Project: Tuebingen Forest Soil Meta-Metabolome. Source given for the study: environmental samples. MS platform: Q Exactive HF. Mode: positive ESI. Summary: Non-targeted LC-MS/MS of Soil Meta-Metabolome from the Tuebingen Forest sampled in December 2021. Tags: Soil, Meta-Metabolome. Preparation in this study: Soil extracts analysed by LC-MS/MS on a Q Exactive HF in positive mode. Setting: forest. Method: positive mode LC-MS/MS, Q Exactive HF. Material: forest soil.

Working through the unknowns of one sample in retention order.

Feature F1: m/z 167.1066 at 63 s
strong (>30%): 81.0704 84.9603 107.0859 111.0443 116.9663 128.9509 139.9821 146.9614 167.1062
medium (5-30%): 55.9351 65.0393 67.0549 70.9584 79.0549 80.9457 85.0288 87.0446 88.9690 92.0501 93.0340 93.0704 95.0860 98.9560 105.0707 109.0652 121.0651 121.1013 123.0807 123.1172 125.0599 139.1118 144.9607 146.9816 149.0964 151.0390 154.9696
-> Ion C10H15O2+, likely [M+H]+ of C10H14O2; structure open. Much of the strong signal is not assigned to this ion.

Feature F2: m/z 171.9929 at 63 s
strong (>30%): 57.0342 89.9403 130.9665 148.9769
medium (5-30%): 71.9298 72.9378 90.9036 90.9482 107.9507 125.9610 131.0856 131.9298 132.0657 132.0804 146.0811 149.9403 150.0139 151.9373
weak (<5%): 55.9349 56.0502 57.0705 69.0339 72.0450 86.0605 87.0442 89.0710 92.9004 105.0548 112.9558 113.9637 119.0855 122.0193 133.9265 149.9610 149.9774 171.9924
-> Probably not a sample metabolite as such: iron adduct ion, FeC4H8N2O2+. (p = 0.94)

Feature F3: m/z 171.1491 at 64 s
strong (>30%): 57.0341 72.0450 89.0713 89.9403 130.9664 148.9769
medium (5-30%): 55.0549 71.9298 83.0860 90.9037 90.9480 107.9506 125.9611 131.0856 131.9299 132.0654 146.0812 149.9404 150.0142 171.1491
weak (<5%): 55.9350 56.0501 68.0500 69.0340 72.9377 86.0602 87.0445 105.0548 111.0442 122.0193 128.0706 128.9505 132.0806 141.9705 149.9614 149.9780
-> Tentative composition C9H19N2O+. Much of the strong signal is not assigned to this ion.

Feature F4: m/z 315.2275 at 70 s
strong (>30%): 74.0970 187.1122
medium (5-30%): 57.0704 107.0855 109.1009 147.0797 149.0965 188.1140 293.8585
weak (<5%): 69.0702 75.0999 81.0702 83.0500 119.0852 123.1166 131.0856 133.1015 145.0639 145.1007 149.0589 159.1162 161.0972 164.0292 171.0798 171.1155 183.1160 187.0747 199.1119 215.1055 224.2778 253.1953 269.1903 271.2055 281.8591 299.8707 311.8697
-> Tentative composition C16H31N2O4+. This ion alone may not settle the call. (p = 0.68).
Fragment ions: 187.1122: C13H15O+ (C3H16N2O3 lost); 109.1009: C8H13+; 107.0855: C8H11+; 74.0970: C4H12N+; 57.0704: C4H9+

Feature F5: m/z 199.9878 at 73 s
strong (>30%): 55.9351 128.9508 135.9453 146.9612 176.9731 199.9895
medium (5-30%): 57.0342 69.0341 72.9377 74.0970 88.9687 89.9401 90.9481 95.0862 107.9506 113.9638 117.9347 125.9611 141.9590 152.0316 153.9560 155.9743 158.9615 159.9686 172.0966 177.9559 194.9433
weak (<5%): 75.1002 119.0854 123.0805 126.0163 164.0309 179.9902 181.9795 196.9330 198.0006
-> Likely inorganic or metal-containing ion. (p = 0.80)

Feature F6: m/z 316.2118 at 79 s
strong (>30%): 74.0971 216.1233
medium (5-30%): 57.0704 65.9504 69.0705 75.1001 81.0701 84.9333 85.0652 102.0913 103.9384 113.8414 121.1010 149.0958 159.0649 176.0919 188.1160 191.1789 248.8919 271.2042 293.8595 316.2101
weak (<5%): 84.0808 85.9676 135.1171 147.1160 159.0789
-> Ion C16H30NO5+, likely [M+H]+ of C16H29NO5; structure open. (p = 0.85).
Possible structures for C16H29NO5 [M+H]+ (probability): COC(=O)CCC(=O)OCCN1C(C)(C)CC(O)CC1(C)C: 45%; C=C(CC(=O)OC)OOCCN1C(C)(C)CC(O)CC1(C)C: 14%; CC1(C)CC(O)CC(C)(C)N1CCOC(=O)CCCC(=O)O (in silico): 3%; something else: 38%
Fragment ions: 316.2101: C16H30NO5+ (precursor); 216.1233: C10H18NO4+ (C6H12O lost); 191.1789: C14H23+ (C2H7NO5 lost); 176.0919: C7H14NO4+ (C9H16O lost); 159.0649: C7H11O4+ (C9H19NO lost); 135.1171: C10H15+ (C6H15NO5 lost); 102.0913: C5H12NO+; 85.0652: C5H9O+; 84.0808: C5H10N+; 81.0701: C6H9+; 74.0971: C4H12N+; 69.0705: C5H9+; 57.0704: C4H9+

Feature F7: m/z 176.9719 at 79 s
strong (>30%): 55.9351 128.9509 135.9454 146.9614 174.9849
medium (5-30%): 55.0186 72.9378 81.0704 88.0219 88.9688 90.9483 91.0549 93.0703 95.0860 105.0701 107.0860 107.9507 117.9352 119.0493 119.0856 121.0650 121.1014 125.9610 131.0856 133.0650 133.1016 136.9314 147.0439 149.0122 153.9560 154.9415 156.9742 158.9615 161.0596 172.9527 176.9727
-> Probably not a sample metabolite as such: iron adduct ion, FeC4H6N2ONa+. (p = 0.95)

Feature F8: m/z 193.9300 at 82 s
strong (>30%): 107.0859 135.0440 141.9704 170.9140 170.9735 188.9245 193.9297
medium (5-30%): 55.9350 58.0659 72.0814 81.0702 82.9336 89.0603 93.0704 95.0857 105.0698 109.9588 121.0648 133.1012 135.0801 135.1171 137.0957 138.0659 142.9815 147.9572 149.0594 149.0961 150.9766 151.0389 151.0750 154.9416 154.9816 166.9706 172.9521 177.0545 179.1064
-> No formula scored well. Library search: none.

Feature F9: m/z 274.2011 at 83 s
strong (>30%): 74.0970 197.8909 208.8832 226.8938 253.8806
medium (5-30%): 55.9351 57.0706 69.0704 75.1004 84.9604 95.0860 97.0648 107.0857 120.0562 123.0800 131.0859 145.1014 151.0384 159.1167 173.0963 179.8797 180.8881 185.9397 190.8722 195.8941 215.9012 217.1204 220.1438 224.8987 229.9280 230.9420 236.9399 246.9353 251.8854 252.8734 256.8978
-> The ion is C14H28NO4+. Much of the strong signal is not assigned to this ion.

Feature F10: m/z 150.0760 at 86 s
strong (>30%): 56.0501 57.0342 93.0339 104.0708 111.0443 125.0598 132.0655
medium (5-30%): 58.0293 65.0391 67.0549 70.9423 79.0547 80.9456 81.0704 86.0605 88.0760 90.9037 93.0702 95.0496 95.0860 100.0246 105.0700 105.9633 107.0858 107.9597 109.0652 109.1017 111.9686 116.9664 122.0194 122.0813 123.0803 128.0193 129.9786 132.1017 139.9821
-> Ion C5H12NO4+, likely [M+H]+ of C5H11NO4; structure open. Much of the strong signal is not assigned to this ion.

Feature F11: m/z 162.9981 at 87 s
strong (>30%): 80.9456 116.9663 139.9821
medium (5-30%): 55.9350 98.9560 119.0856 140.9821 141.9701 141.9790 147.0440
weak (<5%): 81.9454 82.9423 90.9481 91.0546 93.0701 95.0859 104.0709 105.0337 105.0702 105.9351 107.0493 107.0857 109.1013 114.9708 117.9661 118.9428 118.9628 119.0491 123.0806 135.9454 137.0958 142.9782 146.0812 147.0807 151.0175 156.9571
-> Likely inorganic or metal-containing ion. (p = 0.80)

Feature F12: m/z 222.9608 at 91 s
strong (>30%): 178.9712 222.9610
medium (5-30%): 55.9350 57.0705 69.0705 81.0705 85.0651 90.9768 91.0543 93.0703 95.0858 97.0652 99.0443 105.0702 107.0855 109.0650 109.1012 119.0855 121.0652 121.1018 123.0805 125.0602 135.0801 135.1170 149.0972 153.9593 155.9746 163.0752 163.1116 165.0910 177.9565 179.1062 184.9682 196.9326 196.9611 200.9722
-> Likely inorganic or metal-containing ion. A better scan would help confirm this. (p = 0.78)

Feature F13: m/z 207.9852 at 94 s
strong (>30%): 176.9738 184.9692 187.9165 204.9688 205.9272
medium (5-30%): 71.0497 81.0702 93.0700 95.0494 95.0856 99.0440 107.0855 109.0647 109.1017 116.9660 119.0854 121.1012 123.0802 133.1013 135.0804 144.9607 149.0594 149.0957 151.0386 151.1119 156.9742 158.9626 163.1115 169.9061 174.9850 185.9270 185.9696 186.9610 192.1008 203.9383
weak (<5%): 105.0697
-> No formula scored well. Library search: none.

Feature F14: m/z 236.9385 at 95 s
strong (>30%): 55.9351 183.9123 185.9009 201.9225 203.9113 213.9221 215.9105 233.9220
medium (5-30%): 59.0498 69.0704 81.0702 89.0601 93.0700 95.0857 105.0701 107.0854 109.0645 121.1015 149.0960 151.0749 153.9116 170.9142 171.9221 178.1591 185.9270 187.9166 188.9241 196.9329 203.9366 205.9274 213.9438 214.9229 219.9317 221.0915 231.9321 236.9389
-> Likely inorganic or metal-containing ion. (p = 0.80)

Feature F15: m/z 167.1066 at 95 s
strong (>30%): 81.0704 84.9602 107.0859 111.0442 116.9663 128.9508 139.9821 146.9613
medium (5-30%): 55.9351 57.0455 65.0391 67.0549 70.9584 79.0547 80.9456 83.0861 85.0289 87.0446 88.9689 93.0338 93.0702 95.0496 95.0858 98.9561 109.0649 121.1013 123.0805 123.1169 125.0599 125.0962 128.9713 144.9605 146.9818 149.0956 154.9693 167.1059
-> Ion C10H15O2+, likely [M+H]+ of C10H14O2; structure open. Much of the strong signal is not assigned to this ion.

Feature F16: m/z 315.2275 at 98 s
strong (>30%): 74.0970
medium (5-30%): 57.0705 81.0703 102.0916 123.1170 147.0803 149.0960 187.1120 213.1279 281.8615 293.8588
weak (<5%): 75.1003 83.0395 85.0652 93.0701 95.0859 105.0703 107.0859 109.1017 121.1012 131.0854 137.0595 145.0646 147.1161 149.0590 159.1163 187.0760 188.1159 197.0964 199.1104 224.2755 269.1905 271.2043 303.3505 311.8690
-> Tentative composition C16H31N2O4+. This ion alone may not settle the call. (p = 0.81).
Fragment ions: 187.1120: C13H15O+ (C3H16N2O3 lost); 137.0595: C8H9O2+ (C8H22N2O2 lost); 123.1170: C9H15+ (C7H16N2O4 lost); 109.1017: C8H13+; 102.0916: C5H12NO+; 95.0859: C7H11+; 81.0703: C6H9+; 74.0970: C4H12N+; 57.0705: C4H9+
